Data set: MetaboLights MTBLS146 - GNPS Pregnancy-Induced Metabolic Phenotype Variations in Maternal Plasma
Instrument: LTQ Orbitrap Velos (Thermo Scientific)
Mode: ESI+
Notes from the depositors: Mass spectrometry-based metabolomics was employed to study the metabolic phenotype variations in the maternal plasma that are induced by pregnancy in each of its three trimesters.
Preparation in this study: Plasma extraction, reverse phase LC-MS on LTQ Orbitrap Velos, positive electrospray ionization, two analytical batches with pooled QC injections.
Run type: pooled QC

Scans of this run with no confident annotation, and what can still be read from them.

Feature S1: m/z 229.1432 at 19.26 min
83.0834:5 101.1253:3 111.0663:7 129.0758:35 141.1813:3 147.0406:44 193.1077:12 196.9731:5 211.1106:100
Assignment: The ion is C12H21O4+. This scan alone may not settle the call. Much of the strong signal is not assigned to this ion.

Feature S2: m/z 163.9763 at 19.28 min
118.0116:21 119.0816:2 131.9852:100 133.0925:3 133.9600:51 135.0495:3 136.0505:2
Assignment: Likely nickel adduct ion: NiC7H6O+. This scan alone may not settle the call.

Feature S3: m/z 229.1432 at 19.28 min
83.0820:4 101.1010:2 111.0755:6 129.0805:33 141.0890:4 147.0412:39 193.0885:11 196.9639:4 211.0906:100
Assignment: The ion is C12H21O4+. This scan alone may not settle the call. Much of the strong signal is not assigned to this ion.

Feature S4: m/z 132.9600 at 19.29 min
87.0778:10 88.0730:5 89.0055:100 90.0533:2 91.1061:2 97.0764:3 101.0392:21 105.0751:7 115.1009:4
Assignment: Reads as inorganic or metal-containing ion. This scan alone may not settle the call.

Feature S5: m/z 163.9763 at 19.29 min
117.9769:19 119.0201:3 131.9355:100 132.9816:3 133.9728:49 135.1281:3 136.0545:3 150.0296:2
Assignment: Reads as inorganic or metal-containing ion.

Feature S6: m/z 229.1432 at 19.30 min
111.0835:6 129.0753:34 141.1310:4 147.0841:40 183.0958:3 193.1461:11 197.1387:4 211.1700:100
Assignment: The ion is C12H21O4+. This scan alone may not settle the call. Much of the strong signal is not assigned to this ion.

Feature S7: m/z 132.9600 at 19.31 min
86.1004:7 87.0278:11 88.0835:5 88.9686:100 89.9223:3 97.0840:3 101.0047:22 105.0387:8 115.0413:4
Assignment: Reads as inorganic or metal-containing ion. This scan alone may not settle the call.

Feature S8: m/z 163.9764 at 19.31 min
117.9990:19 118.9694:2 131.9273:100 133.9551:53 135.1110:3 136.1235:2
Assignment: Reads as inorganic or metal-containing ion. This scan alone may not settle the call.

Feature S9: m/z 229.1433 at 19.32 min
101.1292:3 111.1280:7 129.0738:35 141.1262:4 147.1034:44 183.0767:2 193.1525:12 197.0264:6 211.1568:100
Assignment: The ion is C12H21O4+. This scan alone may not settle the call. Much of the strong signal is not assigned to this ion.

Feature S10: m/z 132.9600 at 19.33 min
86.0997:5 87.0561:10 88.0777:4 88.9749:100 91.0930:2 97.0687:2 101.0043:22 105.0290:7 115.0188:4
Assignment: Reads as inorganic or metal-containing ion. This scan alone may not settle the call.

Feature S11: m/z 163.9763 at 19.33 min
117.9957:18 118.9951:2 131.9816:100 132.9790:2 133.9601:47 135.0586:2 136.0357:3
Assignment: Reads as inorganic or metal-containing ion. This scan alone may not settle the call.

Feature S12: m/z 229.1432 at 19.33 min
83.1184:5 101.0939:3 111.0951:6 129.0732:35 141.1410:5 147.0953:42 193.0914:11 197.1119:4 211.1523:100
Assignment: The ion is C12H21O4+. This scan alone may not settle the call. Much of the strong signal is not assigned to this ion.

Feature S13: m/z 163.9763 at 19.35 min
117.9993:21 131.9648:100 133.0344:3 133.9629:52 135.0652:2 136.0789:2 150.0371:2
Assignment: Likely iron adduct ion: FeC3H8O4+. This scan alone may not settle the call.

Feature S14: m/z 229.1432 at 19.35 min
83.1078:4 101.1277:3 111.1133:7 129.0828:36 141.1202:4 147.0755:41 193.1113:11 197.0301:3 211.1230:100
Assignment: Tentative composition C12H21O4+. This scan alone may not settle the call. Much of the strong signal is not assigned to this ion.

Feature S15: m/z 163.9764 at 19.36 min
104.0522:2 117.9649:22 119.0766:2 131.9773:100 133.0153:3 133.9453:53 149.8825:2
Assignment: Reads as inorganic or metal-containing ion. This scan alone may not settle the call.

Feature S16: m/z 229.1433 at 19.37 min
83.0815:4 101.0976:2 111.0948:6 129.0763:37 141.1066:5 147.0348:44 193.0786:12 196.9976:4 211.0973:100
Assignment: The ion is C12H21O4+. This scan alone may not settle the call. Much of the strong signal is not assigned to this ion.

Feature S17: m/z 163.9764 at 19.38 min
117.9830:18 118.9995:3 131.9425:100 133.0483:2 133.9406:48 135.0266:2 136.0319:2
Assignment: Reads as inorganic or metal-containing ion. This scan alone may not settle the call.

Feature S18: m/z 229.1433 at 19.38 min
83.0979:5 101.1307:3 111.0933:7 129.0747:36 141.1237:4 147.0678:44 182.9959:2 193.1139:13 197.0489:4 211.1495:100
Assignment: Tentative composition C12H21O4+. This scan alone may not settle the call. Much of the strong signal is not assigned to this ion.

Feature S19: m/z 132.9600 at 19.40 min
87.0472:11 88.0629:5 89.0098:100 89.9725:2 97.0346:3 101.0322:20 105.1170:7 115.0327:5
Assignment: Reads as inorganic or metal-containing ion. This scan alone may not settle the call.

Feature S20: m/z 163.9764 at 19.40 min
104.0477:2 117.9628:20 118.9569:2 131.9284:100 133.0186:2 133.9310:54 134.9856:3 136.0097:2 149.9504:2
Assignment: Reads as inorganic or metal-containing ion. This scan alone may not settle the call.

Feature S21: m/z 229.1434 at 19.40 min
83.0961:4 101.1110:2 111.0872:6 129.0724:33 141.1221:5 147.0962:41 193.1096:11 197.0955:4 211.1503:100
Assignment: The ion is C12H21O4+. This scan alone may not settle the call. Much of the strong signal is not assigned to this ion.

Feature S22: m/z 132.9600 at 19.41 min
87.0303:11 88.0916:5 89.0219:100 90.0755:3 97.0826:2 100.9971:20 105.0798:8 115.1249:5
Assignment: Reads as inorganic or metal-containing ion. This scan alone may not settle the call.

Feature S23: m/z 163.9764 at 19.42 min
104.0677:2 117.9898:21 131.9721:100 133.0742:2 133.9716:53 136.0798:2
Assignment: Reads as inorganic or metal-containing ion. This scan alone may not settle the call.

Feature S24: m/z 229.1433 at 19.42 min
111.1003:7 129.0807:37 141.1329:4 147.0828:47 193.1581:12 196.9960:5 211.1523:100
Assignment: Tentative composition C12H21O4+. This scan alone may not settle the call. Much of the strong signal is not assigned to this ion.

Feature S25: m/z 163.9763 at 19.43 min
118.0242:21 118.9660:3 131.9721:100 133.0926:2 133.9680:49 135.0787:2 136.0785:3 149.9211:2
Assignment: Reads as inorganic or metal-containing ion. This scan alone may not settle the call.

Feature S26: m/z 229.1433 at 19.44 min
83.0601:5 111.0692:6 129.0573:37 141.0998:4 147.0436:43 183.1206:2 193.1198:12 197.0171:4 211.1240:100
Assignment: Tentative composition C12H21O4+. This scan alone may not settle the call. Much of the strong signal is not assigned to this ion.

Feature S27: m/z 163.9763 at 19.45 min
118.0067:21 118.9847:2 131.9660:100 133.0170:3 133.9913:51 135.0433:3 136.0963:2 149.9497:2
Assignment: Likely iron adduct ion: FeC3H8O4+. This scan alone may not settle the call.

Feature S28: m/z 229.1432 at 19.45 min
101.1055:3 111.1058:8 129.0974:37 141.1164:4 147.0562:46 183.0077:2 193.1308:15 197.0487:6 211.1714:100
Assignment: The ion is C12H21O4+. This scan alone may not settle the call. Much of the strong signal is not assigned to this ion.

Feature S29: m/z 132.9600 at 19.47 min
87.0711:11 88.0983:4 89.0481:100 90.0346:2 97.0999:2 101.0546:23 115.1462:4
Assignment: Reads as inorganic or metal-containing ion. This scan alone may not settle the call.

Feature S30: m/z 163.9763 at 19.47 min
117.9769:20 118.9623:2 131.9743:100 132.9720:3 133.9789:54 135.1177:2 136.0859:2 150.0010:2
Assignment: Reads as inorganic or metal-containing ion. This scan alone may not settle the call.

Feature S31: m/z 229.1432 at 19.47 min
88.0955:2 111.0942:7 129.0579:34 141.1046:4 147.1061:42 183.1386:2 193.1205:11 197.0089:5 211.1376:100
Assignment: Tentative composition C12H21O4+. This scan alone may not settle the call. Much of the strong signal is not assigned to this ion.

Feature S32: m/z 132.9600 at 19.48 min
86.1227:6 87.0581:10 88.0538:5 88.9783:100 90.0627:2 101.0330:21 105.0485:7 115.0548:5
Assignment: Reads as inorganic or metal-containing ion. This scan alone may not settle the call.

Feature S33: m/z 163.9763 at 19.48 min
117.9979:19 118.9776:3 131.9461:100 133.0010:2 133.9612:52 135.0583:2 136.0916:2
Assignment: Reads as inorganic or metal-containing ion. This scan alone may not settle the call.

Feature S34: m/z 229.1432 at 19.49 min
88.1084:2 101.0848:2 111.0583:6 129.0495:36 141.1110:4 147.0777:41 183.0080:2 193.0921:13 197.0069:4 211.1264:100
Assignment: Tentative composition C12H21O4+. This scan alone may not settle the call. Much of the strong signal is not assigned to this ion.
